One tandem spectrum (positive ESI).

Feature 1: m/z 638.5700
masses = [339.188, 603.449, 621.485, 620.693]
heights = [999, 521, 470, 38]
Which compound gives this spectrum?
Ion formula C39H76NO5+; adduct and structure open. This scan alone may not settle the call. Much of the strong signal is not assigned to this ion. It comes off at 1402 s.

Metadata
Source: Homo sapiens
Mass spectrometer: LTQ Velos ETD
Run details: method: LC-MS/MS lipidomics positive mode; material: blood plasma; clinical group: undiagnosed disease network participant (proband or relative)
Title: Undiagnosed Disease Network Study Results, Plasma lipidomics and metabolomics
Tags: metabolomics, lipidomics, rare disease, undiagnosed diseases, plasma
